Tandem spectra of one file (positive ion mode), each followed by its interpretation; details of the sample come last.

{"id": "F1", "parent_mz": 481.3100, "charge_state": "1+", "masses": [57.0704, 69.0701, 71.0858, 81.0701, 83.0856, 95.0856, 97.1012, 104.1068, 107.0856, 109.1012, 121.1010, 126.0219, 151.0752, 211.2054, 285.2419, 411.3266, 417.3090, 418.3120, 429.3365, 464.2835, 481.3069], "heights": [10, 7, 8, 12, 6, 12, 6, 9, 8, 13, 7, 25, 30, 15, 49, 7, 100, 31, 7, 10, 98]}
Neutral losses: NH3 to 464.2835. Small ions: 121.1010 C9H13+, 109.1012 C8H13+, 107.0856 C8H11+, 104.1068 C5H14NO+, 97.1012 C7H13+, 95.0856 C7H11+, 83.0856 C6H11+, 81.0701 C6H9+, 71.0858 C5H11+, 69.0701 C5H9+, 57.0704 C4H9+. Formula candidates: C26H45N2O4S+ 0.40. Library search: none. RT 5.1 min.

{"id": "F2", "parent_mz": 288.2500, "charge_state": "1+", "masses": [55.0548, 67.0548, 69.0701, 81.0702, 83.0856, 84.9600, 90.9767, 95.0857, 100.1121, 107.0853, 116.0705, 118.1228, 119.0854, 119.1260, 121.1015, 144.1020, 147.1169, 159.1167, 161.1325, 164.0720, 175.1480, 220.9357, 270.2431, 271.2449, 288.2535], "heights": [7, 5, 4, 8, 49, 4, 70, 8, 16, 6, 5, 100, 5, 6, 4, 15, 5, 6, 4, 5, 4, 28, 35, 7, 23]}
Small ions: 83.0856 C6H11+, 81.0702 C6H9+, 67.0548 C5H7+, 55.0548 C4H7+. No confident formula. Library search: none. RT 4.4 min.

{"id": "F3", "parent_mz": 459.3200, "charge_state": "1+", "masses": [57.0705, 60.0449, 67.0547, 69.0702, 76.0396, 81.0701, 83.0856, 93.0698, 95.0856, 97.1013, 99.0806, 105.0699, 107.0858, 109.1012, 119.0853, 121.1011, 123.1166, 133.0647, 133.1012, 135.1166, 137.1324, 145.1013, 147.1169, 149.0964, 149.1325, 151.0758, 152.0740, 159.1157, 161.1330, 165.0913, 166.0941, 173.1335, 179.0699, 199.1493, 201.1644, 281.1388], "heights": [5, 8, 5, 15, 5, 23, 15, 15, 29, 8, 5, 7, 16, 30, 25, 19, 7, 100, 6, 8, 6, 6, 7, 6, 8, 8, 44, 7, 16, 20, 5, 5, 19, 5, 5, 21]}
Small ions: 161.1330 C12H17+, 149.1325 C11H17+, 149.0964 C10H13O+, 147.1169 C11H15+, 145.1013 C11H13+, 137.1324 C10H17+, 135.1166 C10H15+, 133.1012 C10H13+, 123.1166 C9H15+, 121.1011 C9H13+, 119.0853 C9H11+, 109.1012 C8H13+, 107.0858 C8H11+, 105.0699 C8H9+, 97.1013 C7H13+, 95.0856 C7H11+, 93.0698 C7H9+, 83.0856 C6H11+, 81.0701 C6H9+, 76.0396 C2H6NO2+, 69.0702 C5H9+, 60.0449 C2H6NO+. No confident formula. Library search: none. RT 5.1 min.

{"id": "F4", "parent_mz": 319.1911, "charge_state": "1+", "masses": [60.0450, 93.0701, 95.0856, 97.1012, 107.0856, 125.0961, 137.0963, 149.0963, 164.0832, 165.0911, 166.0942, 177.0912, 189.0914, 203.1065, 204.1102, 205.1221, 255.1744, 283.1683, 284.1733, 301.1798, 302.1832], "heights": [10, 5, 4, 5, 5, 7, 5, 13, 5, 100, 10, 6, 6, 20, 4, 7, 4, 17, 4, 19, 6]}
Likely formula C19H26O4 ([M+H]+, ion C19H27O4+). (p = 0.84). RT 4.8 min.
Peak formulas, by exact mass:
- 93.0701: C7H9+
- 95.0856: C7H11+
- 97.1012: C7H13+
- 107.0856: C8H11+
- 125.0961: C8H13O+ (C11H14O3 lost)
- 137.0963: C9H13O+ (C10H14O3 lost)
- 149.0963: C10H13O+ (C9H14O3 lost)
- 165.0911: C10H13O2+ (C9H14O2 lost)
- 177.0912: C11H13O2+ (C8H14O2 lost)
- 189.0914: C12H13O2+ (C7H14O2 lost)
- 203.1065: C13H15O2+ (C6H12O2 lost)
- 205.1221: C13H17O2+ (C6H10O2 lost)
- 255.1744: C18H23O+ (CH2O2 + H2O lost)
- 283.1683: C19H23O2+ (2 H2O lost)
- 301.1798: C19H25O3+ (H2O lost)
Possible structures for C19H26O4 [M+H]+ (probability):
- Cc1c(C)c2c(c(C)c1O)C=CC(C)(CCCC(C)C(=O)O)O2 (in silico) 0.12
- something else 0.88

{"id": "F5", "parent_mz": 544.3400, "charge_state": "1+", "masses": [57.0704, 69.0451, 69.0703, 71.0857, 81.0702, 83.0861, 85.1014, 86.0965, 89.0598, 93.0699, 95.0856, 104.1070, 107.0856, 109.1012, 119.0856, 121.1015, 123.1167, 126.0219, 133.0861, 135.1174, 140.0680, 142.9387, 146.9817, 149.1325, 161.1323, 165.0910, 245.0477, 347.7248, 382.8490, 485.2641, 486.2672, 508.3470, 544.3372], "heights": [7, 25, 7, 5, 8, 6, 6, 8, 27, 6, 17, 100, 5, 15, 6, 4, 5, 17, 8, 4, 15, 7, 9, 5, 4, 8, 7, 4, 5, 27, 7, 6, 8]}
Tentative composition C26H52NNaO7P+. This scan alone may not settle the call. (p = 0.73). RT 5.2 min.
Peak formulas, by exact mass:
- 57.0704: C4H9+
- 69.0703: C5H9+
- 71.0857: C5H11+
- 81.0702: C6H9+
- 83.0861: C6H11+
- 85.1014: C6H13+
- 86.0965: C5H12N+
- 93.0699: C7H9+
- 95.0856: C7H11+
- 104.1070: C5H14NO+
- 107.0856: C8H11+
- 109.1012: C8H13+
- 119.0856: C9H11+
- 121.1015: C9H13+
- 123.1167: C9H15+
- 135.1174: C10H15+
- 140.0680: C5H11NNaO2+
- 146.9817: C2H5NaO4P+
- 149.1325: C11H17+
- 161.1323: C12H17+
- 165.0910: C10H13O2+
- 485.2641: C23H43NaO7P+ (C3H9N lost)
- 544.3372: C26H52NNaO7P+ (precursor)

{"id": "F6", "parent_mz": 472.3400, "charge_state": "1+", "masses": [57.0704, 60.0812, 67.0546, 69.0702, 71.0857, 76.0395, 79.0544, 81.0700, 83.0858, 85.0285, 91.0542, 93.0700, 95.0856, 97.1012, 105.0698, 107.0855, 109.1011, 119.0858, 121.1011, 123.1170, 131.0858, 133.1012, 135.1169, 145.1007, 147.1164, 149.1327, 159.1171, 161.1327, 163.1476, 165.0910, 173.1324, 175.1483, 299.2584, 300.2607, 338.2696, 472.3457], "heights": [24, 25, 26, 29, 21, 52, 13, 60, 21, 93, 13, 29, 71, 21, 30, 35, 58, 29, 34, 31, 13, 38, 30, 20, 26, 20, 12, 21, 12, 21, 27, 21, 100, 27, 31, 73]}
Small ions: 173.1324 C13H17+, 163.1476 C12H19+, 161.1327 C12H17+, 159.1171 C12H15+, 149.1327 C11H17+, 147.1164 C11H15+, 145.1007 C11H13+, 135.1169 C10H15+, 133.1012 C10H13+, 131.0858 C10H11+, 123.1170 C9H15+, 121.1011 C9H13+, 119.0858 C9H11+, 109.1011 C8H13+, 107.0855 C8H11+, 105.0698 C8H9+, 97.1012 C7H13+, 95.0856 C7H11+, 93.0700 C7H9+, 91.0542 C7H7+, 85.0285 C4H5O2+, 83.0858 C6H11+, 81.0700 C6H9+, 79.0544 C6H7+, 76.0395 C2H6NO2+, 71.0857 C5H11+, 69.0702 C5H9+, 67.0546 C5H7+, 60.0812 C3H10N+, 57.0704 C4H9+. Commonly read as 85.0285 (the acylcarnitine marker), though other structures fit. Formula candidates: C29H46NO4+ 0.48. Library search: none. RT 5.2 min.

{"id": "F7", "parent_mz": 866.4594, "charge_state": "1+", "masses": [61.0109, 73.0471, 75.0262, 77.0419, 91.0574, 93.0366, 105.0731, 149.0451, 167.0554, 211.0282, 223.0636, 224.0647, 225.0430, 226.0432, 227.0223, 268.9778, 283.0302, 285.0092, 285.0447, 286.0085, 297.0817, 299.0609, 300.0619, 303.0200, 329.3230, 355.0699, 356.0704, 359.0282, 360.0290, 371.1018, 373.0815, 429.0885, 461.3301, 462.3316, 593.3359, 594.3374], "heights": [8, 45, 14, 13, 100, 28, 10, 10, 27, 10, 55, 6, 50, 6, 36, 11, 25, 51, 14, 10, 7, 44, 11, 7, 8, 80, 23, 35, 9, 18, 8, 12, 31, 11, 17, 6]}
Likely siloxane background ion. (p = 0.95). RT 7.0 min.

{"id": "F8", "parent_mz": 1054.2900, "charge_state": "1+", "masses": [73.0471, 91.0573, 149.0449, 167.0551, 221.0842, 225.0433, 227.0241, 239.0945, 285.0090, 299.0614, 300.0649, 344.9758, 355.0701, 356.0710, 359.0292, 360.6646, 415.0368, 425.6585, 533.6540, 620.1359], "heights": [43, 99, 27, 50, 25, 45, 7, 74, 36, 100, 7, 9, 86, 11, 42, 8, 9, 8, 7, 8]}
Likely siloxane background ion. (p = 0.95). RT 7.0 min.

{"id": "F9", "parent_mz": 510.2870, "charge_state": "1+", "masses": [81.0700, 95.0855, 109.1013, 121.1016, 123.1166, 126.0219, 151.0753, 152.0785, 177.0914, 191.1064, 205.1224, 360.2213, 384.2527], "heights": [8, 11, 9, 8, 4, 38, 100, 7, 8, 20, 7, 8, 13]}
Tentative composition C27H44NO6S+. (p = 0.58). RT 5.1 min.
Peak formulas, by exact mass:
- 81.0700: C6H9+
- 95.0855: C7H11+
- 109.1013: C8H13+
- 121.1016: C9H13+
- 123.1166: C9H15+
- 126.0219: C2H8NO3S+
- 151.0753: C9H11O2+
- 177.0914: C11H13O2+
- 191.1064: C12H15O2+
- 205.1224: C13H17O2+
- 360.2213: C18H34NO4S+ (C9H10O2 lost)
- 384.2527: C24H34NO3+ (C3H10O3S lost)

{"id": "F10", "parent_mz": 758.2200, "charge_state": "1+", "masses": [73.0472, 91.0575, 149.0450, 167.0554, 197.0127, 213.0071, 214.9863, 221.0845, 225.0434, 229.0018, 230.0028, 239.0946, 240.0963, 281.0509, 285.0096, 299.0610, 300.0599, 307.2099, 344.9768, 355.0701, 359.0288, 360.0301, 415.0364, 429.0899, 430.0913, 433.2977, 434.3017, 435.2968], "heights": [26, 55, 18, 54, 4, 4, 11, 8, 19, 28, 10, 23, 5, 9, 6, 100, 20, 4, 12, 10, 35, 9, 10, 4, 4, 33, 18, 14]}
Likely siloxane background ion. (p = 0.95). RT 6.1 min.

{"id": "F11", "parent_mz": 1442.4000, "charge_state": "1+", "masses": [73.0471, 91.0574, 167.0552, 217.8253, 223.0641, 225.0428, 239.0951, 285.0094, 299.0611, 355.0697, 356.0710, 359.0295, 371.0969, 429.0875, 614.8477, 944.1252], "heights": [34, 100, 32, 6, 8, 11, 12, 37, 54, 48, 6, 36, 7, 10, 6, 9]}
Likely siloxane background ion. (p = 0.95). RT 6.6 min.

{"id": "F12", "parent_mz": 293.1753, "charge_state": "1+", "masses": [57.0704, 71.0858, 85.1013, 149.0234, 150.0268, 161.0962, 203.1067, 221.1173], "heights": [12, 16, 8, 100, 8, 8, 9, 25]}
Tentatively 2-nonoxycarbonylbenzoic acid, CCCCCCCCCOC(=O)c1ccccc1C(=O)O or a related isomer (C17H24O4, [M+H]+). (p = 0.50). RT 5.2 min.
Peak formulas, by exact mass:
- 57.0704: C4H9+
- 71.0858: C5H11+
- 85.1013: C6H13+
- 149.0234: C8H5O3+ (C9H20O lost)
- 161.0962: C11H13O+ (C6H12O3 lost)
- 203.1067: C13H15O2+ (C4H10O2 lost)
- 221.1173: C13H17O3+ (C4H8O lost)
Possible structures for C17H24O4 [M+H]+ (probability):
- monoisononyl phthalate, CC(C)CCCCCCOC(=O)c1ccccc1C(=O)O 0.11
- 2-nonoxycarbonylbenzoic acid, CCCCCCCCCOC(=O)c1ccccc1C(=O)O 0.09
- something else 0.80

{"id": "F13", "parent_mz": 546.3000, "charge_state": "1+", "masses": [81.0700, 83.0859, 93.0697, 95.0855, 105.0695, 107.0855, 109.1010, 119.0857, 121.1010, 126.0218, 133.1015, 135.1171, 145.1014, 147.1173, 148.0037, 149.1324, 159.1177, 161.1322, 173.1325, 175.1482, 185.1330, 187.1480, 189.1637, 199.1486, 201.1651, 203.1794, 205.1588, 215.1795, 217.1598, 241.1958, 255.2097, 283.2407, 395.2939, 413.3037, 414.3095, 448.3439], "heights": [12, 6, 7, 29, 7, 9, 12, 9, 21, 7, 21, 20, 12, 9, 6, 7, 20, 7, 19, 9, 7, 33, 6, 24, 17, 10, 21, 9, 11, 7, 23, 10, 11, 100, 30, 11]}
Small ions: 173.1325 C13H17+, 161.1322 C12H17+, 159.1177 C12H15+, 149.1324 C11H17+, 147.1173 C11H15+, 145.1014 C11H13+, 135.1171 C10H15+, 133.1015 C10H13+, 121.1010 C9H13+, 119.0857 C9H11+, 109.1010 C8H13+, 107.0855 C8H11+, 105.0695 C8H9+, 95.0855 C7H11+, 93.0697 C7H9+, 83.0859 C6H11+, 81.0700 C6H9+. No confident formula. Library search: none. RT 4.7 min.

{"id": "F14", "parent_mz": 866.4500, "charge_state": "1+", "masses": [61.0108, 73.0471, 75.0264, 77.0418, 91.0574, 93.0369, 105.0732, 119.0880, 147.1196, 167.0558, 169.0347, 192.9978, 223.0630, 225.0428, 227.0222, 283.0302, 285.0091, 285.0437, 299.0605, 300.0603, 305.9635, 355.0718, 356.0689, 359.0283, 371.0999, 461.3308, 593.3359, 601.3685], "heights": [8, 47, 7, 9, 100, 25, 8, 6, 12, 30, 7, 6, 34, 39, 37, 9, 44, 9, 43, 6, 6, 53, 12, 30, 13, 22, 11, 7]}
Likely siloxane background ion. (p = 0.95). RT 6.6 min.

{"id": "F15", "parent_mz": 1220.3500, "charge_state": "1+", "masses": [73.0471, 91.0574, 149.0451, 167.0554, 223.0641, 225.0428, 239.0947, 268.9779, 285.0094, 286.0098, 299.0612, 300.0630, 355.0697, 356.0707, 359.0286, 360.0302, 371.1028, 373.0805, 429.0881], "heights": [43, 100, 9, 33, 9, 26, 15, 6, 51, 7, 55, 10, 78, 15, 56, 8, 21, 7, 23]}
Likely siloxane background ion. (p = 0.95). RT 6.7 min.

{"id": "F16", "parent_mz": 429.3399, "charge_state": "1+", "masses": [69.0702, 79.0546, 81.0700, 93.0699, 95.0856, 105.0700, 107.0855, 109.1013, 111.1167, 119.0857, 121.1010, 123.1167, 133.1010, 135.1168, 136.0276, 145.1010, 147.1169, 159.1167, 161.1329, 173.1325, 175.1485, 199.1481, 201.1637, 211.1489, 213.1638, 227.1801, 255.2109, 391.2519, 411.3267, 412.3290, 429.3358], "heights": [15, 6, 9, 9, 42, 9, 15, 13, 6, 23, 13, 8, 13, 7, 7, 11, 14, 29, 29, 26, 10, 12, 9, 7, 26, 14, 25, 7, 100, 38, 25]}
Small ions: 173.1325 C13H17+, 161.1329 C12H17+, 159.1167 C12H15+, 147.1169 C11H15+, 145.1010 C11H13+, 135.1168 C10H15+, 133.1010 C10H13+, 123.1167 C9H15+, 121.1010 C9H13+, 119.0857 C9H11+, 111.1167 C8H15+, 109.1013 C8H13+, 107.0855 C8H11+, 105.0700 C8H9+, 95.0856 C7H11+, 93.0699 C7H9+, 81.0700 C6H9+, 79.0546 C6H7+, 69.0702 C5H9+. No confident formula. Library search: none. RT 4.7 min.

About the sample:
Species: Mus musculus
MS platform: Q Exactive
Preparation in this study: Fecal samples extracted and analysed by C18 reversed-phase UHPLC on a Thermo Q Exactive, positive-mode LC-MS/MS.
Strain: C57BL/6N
Method: C18 RP UHPLC, Q Exactive, positive mode
Medium: high-fat diet
Time: before sleep disruption
Latitude and longitude as deposited: 42.06 N, 87.67 W
Material: feces
Treatment: sleep disruption
Dataset: ONR MouseStudy
